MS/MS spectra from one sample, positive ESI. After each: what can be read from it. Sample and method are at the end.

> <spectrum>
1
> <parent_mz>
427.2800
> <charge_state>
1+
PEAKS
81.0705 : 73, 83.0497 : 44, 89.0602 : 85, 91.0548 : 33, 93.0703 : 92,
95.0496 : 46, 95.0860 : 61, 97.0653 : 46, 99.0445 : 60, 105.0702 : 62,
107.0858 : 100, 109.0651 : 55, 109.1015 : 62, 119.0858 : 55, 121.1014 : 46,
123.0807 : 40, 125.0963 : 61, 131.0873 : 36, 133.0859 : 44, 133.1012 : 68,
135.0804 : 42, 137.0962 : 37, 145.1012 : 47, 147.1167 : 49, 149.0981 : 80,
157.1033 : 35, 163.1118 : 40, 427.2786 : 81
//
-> Small ions: 163.1118 C11H15O+, 147.1167 C11H15+, 145.1012 C11H13+, 137.0962 C9H13O+, 135.0804 C9H11O+, 125.0963 C8H13O+, 123.0807 C8H11O+, 121.1014 C9H13+, 119.0858 C9H11+, 109.1015 C8H13+, 109.0651 C7H9O+, 107.0858 C8H11+, 105.0702 C8H9+, 99.0445 C5H7O2+, 97.0653 C6H9O+, 95.0860 C7H11+, 95.0496 C6H7O+, 93.0703 C7H9+, 91.0548 C7H7+, 89.0602 C4H9O2+, 83.0497 C5H7O+, 81.0705 C6H9+. Formula: undetermined. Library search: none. RT = 3.7 min

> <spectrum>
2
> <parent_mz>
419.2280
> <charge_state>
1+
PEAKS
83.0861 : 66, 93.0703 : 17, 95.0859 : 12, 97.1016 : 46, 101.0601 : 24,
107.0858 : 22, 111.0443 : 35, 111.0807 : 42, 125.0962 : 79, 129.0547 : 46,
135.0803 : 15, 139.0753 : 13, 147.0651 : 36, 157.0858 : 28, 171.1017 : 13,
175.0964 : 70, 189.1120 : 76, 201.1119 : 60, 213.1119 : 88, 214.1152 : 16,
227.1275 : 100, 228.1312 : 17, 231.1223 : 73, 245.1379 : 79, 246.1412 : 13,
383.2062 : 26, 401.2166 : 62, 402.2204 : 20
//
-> Probably not a sample metabolite as such: magnesium adduct ion, MgC17H36N4O4Cl+. Estimated probability 0.58. RT = 3.8 min

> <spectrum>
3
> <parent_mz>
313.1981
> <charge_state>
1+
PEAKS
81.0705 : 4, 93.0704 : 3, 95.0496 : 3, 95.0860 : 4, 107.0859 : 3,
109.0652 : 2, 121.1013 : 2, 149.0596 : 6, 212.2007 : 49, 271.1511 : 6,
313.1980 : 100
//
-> Ion formula probably C15H30NaO5+. Another ion of the same compound would help confirm this. RT = 3.8 min

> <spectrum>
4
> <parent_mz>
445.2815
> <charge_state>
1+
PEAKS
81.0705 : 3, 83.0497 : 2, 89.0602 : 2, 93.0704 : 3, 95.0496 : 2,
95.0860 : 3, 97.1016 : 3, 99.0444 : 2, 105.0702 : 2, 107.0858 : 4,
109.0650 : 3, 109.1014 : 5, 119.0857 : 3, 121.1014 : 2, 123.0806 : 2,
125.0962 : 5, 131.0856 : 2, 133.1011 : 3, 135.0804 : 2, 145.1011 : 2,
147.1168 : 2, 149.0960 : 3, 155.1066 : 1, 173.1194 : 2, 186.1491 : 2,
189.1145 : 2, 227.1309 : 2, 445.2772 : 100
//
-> Small ions: 147.1168 C11H15+, 145.1011 C11H13+, 135.0804 C9H11O+, 131.0856 C10H11+, 125.0962 C8H13O+, 123.0806 C8H11O+, 121.1014 C9H13+, 119.0857 C9H11+, 109.1014 C8H13+, 109.0650 C7H9O+, 107.0858 C8H11+, 105.0702 C8H9+, 99.0444 C5H7O2+, 97.1016 C7H13+, 95.0860 C7H11+, 95.0496 C6H7O+, 93.0704 C7H9+, 89.0602 C4H9O2+, 83.0497 C5H7O+, 81.0705 C6H9+. Formula: undetermined. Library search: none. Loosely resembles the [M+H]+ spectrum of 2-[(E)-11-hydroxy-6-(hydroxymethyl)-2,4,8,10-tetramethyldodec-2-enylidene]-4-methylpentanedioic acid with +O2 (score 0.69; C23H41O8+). RT = 3.7 min

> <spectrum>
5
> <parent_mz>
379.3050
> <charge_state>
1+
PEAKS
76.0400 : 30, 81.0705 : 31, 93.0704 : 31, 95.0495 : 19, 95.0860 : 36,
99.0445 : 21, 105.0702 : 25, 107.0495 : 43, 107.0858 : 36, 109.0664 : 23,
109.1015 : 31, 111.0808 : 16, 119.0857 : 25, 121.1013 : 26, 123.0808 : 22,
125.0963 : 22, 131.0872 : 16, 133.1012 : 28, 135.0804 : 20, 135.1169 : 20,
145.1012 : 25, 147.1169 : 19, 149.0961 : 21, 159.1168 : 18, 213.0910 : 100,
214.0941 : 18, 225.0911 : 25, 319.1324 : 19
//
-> Ion formula probably C20H43O6+. The call may need more than this one scan. Estimated probability 0.53. RT = 3.7 min.
Chance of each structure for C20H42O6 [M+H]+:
2-[2-[2-[2-(2-decoxyethoxy)ethoxy]ethoxy]ethoxy]ethanol, CCCCCCCCCCOCCOCCOCCOCCOCCO (17%)
other (83%)
Assigned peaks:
159.1168 C12H15+
149.0961 C10H13O+
147.1169 C11H15+
145.1012 C11H13+
135.1169 C10H15+
135.0804 C9H11O+
125.0963 C8H13O+
123.0808 C8H11O+
121.1013 C9H13+
119.0857 C9H11+
111.0808 C7H11O+
109.1015 C8H13+
107.0858 C8H11+
107.0495 C7H7O+
105.0702 C8H9+
99.0445 C5H7O2+
95.0860 C7H11+
95.0495 C6H7O+
93.0704 C7H9+
81.0705 C6H9+

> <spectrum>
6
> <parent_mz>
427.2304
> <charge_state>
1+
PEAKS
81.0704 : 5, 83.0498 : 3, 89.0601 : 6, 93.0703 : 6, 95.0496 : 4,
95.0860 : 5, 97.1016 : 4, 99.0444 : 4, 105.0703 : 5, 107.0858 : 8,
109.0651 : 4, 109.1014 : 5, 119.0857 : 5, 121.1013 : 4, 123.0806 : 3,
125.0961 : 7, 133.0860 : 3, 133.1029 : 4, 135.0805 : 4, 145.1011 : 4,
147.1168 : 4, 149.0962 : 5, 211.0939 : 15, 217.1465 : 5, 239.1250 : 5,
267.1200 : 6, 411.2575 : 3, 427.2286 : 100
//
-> Ion formula probably C20H36NaO8+. RT = 3.8 min.
Assigned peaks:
427.2286 precursor
267.1200 C12H20NaO5+
239.1250 C11H20NaO4+
211.0939 C9H16NaO4+
149.0962 C10H13O+
147.1168 C11H15+
145.1011 C11H13+
135.0805 C9H11O+
125.0961 C8H13O+
123.0806 C8H11O+
121.1013 C9H13+
119.0857 C9H11+
109.1014 C8H13+
109.0651 C7H9O+
107.0858 C8H11+
105.0703 C8H9+
99.0444 C5H7O2+
97.1016 C7H13+
95.0860 C7H11+
95.0496 C6H7O+
93.0703 C7H9+
89.0601 C4H9O2+
83.0498 C5H7O+
81.0704 C6H9+

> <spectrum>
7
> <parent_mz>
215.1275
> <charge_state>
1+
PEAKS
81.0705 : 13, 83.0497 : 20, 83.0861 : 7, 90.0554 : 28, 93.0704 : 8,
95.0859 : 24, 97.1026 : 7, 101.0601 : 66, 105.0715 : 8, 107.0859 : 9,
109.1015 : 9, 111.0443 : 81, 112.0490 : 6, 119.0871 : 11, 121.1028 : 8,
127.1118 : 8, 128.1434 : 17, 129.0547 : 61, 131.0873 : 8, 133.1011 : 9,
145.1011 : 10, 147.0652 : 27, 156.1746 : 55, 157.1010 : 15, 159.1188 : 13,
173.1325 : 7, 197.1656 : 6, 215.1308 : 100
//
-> Losses from the precursor: C5H8 to 147.0652. Small ions: 129.0547 C6H9O3+, 127.1118 C8H15O+, 111.0443 C6H7O2+, 109.1015 C8H13+, 107.0859 C8H11+, 101.0601 C5H9O2+, 95.0859 C7H11+, 93.0704 C7H9+, 83.0861 C6H11+, 83.0497 C5H7O+, 81.0705 C6H9+. Formula: undetermined. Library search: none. RT = 3.7 min

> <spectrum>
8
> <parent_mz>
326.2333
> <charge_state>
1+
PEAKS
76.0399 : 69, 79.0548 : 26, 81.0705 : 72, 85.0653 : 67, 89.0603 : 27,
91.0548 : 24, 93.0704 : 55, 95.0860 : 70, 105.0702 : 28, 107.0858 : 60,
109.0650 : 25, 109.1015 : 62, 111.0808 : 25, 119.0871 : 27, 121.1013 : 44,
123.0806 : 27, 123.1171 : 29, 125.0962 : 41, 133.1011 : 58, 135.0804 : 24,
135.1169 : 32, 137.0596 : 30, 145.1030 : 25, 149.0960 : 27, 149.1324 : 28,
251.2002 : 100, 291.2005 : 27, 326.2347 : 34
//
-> Tentatively the lipid FA 16:2;O amide of glycine (C18H31NO4, [M+H]+). Estimated probability 0.70. RT = 3.8 min.
Assigned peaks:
326.2347 precursor
251.2002 C16H27O2+
149.1324 C11H17+
149.0960 C10H13O+
137.0596 C8H9O2+
135.1169 C10H15+
135.0804 C9H11O+
125.0962 C8H13O+
123.1171 C9H15+
123.0806 C8H11O+
121.1013 C9H13+
111.0808 C7H11O+
109.1015 C8H13+
109.0650 C7H9O+
107.0858 C8H11+
105.0702 C8H9+
95.0860 C7H11+
93.0704 C7H9+
91.0548 C7H7+
85.0653 C5H9O+
81.0705 C6H9+
79.0548 C6H7+
76.0399 C2H6NO2+

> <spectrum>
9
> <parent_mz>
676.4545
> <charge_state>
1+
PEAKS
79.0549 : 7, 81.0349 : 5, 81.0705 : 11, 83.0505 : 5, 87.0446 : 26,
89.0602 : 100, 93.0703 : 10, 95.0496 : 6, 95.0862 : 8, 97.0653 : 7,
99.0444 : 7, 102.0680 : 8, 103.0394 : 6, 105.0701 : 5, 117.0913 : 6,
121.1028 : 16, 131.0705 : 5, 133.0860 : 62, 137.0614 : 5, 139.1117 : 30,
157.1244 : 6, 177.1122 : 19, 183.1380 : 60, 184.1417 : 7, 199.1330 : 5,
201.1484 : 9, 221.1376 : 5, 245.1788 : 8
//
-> Small ions: 139.1117 C9H15O+, 131.0705 C6H11O3+, 117.0913 C6H13O2+, 103.0394 C4H7O3+, 99.0444 C5H7O2+, 97.0653 C6H9O+, 95.0862 C7H11+, 95.0496 C6H7O+, 93.0703 C7H9+, 89.0602 C4H9O2+, 87.0446 C4H7O2+, 81.0705 C6H9+, 79.0549 C6H7+. Formula: undetermined. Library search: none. RT = 3.7 min

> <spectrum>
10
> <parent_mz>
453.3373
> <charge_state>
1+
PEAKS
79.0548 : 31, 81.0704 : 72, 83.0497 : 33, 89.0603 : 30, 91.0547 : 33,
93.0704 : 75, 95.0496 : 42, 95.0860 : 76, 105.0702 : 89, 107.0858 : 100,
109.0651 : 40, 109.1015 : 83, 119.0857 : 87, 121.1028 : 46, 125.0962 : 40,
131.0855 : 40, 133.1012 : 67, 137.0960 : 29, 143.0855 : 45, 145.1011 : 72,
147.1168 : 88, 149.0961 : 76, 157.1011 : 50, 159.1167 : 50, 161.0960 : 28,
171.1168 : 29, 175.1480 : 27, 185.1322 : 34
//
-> C30H45O3+; most likely C30H44O3 as [M+H]+. No structure assigned. Likely class: Prenol lipids. Estimated probability 0.84. RT = 3.7 min.
Assigned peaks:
185.1322 C14H17+
175.1480 C13H19+
171.1168 C13H15+
161.0960 C11H13O+
159.1167 C12H15+
157.1011 C12H13+
149.0961 C10H13O+
147.1168 C11H15+
145.1011 C11H13+
143.0855 C11H11+
137.0960 C9H13O+
131.0855 C10H11+
125.0962 C8H13O+
119.0857 C9H11+
109.1015 C8H13+
109.0651 C7H9O+
107.0858 C8H11+
105.0702 C8H9+
95.0860 C7H11+
95.0496 C6H7O+
93.0704 C7H9+
91.0547 C7H7+
83.0497 C5H7O+
81.0704 C6H9+
79.0548 C6H7+

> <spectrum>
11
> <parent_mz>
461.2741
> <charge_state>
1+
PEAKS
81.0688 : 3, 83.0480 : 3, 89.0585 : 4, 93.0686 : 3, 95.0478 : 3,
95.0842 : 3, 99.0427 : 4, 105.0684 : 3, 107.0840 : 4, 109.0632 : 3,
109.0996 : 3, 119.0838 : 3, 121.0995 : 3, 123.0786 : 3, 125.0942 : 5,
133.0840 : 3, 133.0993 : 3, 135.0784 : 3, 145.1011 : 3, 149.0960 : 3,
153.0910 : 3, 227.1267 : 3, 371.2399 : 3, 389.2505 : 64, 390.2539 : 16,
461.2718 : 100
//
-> Ion formula probably C21H42NaO9+. This scan alone may not settle the call. Estimated probability 0.71. RT = 3.7 min.
Chance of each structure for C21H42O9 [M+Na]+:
CC(O)COC(C)COC(C)COC(C)COC(C)COC(C)COCCC(=O)O (15%)
CC(O)COC(C)COC(C)COC(C)COC(C)COC(C)COC(C)C(=O)O (in silico) (7%)
other (78%)
Assigned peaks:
461.2718 precursor
389.2505 C18H38NaO7+
371.2399 C18H36NaO6+
227.1267 C10H20NaO4+
153.0910 C9H13O2+
149.0960 C10H13O+
145.1011 C11H13+
135.0784 C7H12NaO+
125.0942 C6H14NaO+
123.0786 C6H12NaO+
109.0632 C5H10NaO+
99.0427 C3H8NaO2+
95.0478 C4H8NaO+

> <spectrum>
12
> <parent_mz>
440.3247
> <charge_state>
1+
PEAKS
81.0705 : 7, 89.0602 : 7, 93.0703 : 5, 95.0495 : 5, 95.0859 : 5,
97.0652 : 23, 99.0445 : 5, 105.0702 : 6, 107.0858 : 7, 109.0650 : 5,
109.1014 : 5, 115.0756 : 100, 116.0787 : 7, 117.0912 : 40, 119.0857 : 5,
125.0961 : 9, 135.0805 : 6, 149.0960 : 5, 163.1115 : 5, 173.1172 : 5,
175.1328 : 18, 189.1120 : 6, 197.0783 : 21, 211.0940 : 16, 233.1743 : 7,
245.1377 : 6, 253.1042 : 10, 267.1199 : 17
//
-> Small ions: 135.0805 C9H11O+, 125.0961 C8H13O+, 117.0912 C6H13O2+, 115.0756 C6H11O2+, 107.0858 C8H11+, 105.0702 C8H9+, 99.0445 C5H7O2+, 97.0652 C6H9O+, 95.0859 C7H11+, 95.0495 C6H7O+, 89.0602 C4H9O2+, 81.0705 C6H9+. Formula: undetermined. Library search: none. RT = 3.7 min

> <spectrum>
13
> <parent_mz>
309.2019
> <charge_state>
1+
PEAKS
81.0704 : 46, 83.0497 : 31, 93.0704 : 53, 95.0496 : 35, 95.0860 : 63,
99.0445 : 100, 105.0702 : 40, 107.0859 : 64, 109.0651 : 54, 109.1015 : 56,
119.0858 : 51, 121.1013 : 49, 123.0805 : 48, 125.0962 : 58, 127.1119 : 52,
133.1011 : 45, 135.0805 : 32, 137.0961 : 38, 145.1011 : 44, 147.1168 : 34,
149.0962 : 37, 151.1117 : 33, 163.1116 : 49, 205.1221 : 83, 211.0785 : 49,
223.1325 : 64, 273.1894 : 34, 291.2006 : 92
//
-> Small ions: 127.1119 C8H15O+, 125.0962 C8H13O+, 109.1015 C8H13+, 109.0651 C7H9O+, 107.0859 C8H11+, 105.0702 C8H9+, 99.0445 C5H7O2+, 95.0860 C7H11+, 95.0496 C6H7O+, 93.0704 C7H9+, 83.0497 C5H7O+, 81.0704 C6H9+. Formula: undetermined. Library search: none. RT = 3.7 min

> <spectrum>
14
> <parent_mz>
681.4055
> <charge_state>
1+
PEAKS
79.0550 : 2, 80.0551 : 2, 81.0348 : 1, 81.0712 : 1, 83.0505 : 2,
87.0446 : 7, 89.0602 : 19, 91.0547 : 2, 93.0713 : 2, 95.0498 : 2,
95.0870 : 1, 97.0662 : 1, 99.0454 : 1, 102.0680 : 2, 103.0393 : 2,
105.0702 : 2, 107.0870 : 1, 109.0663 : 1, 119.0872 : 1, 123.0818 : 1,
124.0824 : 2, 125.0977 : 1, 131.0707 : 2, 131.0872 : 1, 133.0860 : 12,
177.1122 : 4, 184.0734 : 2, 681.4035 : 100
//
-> C31H62NaO14+; most likely C31H62O14 as [M+Na]+. No structure assigned. Another ion of the same compound would help confirm this. Estimated probability 0.74. RT = 3.7 min.
Assigned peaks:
681.4035 precursor
184.0734 C9H12O4+•
177.1122 C8H17O4+
131.0707 C6H11O3+
105.0702 C8H9+
103.0393 C4H7O3+
95.0498 C6H7O+
91.0547 C7H7+
89.0602 C4H9O2+
87.0446 C4H7O2+
79.0550 C6H7+

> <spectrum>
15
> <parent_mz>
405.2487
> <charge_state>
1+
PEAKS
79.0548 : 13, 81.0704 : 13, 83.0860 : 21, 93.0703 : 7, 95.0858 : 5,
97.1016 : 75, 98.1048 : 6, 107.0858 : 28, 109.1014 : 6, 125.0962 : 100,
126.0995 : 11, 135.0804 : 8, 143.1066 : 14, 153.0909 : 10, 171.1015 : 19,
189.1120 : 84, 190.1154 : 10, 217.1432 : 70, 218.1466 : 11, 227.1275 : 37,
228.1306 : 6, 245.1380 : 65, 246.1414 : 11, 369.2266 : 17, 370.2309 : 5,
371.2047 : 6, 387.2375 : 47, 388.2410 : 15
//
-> Ion formula probably C20H37O8+. RT = 3.8 min.
Assigned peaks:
387.2375 C20H35O7+
369.2266 C20H33O6+
245.1380 C12H21O5+
227.1275 C12H19O4+
217.1432 C11H21O4+
189.1120 C9H17O4+
171.1015 C9H15O3+
153.0909 C9H13O2+
143.1066 C8H15O2+
135.0804 C9H11O+
125.0962 C8H13O+
109.1014 C8H13+
107.0858 C8H11+
97.1016 C7H13+
95.0858 C7H11+
93.0703 C7H9+
83.0860 C6H11+
81.0704 C6H9+
79.0548 C6H7+

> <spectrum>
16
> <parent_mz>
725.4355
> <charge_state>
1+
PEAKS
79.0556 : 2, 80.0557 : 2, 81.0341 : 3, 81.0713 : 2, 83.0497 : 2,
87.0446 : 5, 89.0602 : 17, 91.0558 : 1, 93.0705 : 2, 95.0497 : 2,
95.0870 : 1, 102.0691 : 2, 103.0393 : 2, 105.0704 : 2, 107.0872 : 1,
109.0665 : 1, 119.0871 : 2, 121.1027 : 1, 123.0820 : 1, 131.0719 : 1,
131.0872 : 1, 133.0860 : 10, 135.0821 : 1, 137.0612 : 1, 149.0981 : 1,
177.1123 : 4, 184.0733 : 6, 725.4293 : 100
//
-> Small ions: 105.0704 C8H9+, 103.0393 C4H7O3+, 95.0497 C6H7O+, 93.0705 C7H9+, 89.0602 C4H9O2+, 87.0446 C4H7O2+, 83.0497 C5H7O+, 81.0341 C5H5O+. Formula: undetermined. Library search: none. RT = 3.7 min

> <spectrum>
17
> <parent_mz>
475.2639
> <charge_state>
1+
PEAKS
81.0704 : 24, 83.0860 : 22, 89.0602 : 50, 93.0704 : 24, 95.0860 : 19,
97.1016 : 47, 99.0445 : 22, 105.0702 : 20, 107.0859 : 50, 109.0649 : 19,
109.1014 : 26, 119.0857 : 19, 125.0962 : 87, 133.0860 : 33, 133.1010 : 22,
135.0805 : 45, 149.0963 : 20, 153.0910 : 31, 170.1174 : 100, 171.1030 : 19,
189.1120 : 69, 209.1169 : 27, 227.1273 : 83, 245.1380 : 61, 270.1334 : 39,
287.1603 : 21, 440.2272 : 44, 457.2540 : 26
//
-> Ion formula probably C22H39N2O9+. Estimated probability 0.59. RT = 3.8 min.
Assigned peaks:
457.2540 C22H37N2O8+
440.2272 C22H34NO8+
287.1603 C13H23N2O5+
270.1334 C13H20NO5+
245.1380 C12H21O5+
227.1273 C12H19O4+
209.1169 C12H17O3+
189.1120 C9H17O4+
170.1174 C9H16NO2+
153.0910 C9H13O2+
149.0963 C10H13O+
135.0805 C9H11O+
125.0962 C8H13O+
119.0857 C9H11+
109.1014 C8H13+
109.0649 C7H9O+
107.0859 C8H11+
105.0702 C8H9+
99.0445 C5H7O2+
97.1016 C7H13+
95.0860 C7H11+
93.0704 C7H9+
89.0602 C4H9O2+
83.0860 C6H11+
81.0704 C6H9+

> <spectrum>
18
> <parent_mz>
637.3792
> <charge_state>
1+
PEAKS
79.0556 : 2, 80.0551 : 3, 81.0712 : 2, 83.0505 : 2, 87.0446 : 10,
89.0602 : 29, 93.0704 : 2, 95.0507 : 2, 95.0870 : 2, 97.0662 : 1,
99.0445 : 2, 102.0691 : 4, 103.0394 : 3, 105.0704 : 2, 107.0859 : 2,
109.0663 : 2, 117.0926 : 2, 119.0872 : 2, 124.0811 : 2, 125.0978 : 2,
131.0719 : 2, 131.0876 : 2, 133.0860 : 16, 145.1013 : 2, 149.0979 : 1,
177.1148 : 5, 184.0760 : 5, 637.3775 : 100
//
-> C29H58NaO13+; most likely C29H58O13 as [M+Na]+. No structure assigned. Another ion of the same compound would help confirm this. Estimated probability 0.89. RT = 3.7 min.
Assigned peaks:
637.3775 precursor
145.1013 C11H13+
107.0859 C8H11+
105.0704 C8H9+
103.0394 C4H7O3+
99.0445 C5H7O2+
93.0704 C7H9+
89.0602 C4H9O2+
87.0446 C4H7O2+

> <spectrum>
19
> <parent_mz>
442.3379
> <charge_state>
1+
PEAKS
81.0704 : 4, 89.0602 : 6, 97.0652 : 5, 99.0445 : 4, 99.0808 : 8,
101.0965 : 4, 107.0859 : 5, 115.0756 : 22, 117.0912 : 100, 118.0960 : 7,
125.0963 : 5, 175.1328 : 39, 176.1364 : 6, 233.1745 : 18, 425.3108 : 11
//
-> [M+NH4]+ of C21H44O8, probably PPG (7), CC(O)COC(C)COC(C)COC(C)COC(C)COC(C)COC(C)CO. Likely class: Organooxygen compounds. Estimated probability 0.72. RT = 3.7 min.
Chance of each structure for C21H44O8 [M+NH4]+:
PPG (7), CC(O)COC(C)COC(C)COC(C)COC(C)COC(C)COC(C)CO (72%)
CC(O)COCC(C)OCC(C)OCC(C)OCC(C)OCC(C)OCC(C)O (4%)
other (24%)
Assigned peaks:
425.3108 C21H45O8+
233.1745 C12H25O4+
175.1328 C9H19O3+
125.0963 C8H13O+
117.0912 C6H13O2+
115.0756 C6H11O2+
107.0859 C8H11+
101.0965 C6H13O+
99.0808 C6H11O+
99.0445 C5H7O2+
97.0652 C6H9O+
89.0602 C4H9O2+
81.0704 C6H9+

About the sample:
Listed for the study as a whole: Homo sapiens, environmental samples
MS platform: Orbitrap (Q-Exactive)
Study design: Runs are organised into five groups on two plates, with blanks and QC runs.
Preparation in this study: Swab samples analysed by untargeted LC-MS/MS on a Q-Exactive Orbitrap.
Run details: material: swab
